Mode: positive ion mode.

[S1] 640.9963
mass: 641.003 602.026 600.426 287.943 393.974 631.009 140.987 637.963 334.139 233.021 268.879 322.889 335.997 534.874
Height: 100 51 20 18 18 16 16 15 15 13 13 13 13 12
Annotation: Reads as inorganic or metal-containing ion. Estimated probability 0.65. It comes off at 2.6 min.

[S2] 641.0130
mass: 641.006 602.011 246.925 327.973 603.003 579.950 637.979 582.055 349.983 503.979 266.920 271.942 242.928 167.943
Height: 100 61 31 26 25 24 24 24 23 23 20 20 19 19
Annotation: Reads as inorganic or metal-containing ion. Estimated probability 0.65. It comes off at 3.0 min.

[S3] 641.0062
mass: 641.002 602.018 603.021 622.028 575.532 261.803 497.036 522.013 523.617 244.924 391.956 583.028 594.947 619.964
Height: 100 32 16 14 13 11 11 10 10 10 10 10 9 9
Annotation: Reads as inorganic or metal-containing ion. Estimated probability 0.65. It comes off at 3.1 min.

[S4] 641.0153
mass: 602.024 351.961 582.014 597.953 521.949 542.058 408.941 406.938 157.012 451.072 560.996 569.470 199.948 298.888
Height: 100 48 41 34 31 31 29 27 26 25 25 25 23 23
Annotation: Reads as inorganic or metal-containing ion. Estimated probability 0.65. It comes off at 3.2 min.

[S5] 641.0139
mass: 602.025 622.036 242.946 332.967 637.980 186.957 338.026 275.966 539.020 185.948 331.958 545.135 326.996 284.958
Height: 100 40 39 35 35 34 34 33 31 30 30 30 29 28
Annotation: Reads as inorganic or metal-containing ion. Estimated probability 0.65. It comes off at 3.5 min.

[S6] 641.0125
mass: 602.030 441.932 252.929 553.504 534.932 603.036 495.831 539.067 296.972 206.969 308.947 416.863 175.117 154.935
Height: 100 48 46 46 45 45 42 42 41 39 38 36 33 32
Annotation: Reads as inorganic or metal-containing ion. Estimated probability 0.65. It comes off at 3.9 min.

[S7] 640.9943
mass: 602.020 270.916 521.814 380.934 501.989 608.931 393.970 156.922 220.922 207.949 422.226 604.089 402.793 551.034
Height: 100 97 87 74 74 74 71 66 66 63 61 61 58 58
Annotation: Reads as inorganic or metal-containing ion. Estimated probability 0.65. It comes off at 3.9 min.

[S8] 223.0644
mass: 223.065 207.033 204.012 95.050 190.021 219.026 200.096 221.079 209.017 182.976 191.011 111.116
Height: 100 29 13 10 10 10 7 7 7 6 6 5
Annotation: Reads as siloxane background ion. This scan alone may not settle the call. Estimated probability 0.93. It comes off at 4.2 min.

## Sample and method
This injection: blank injection
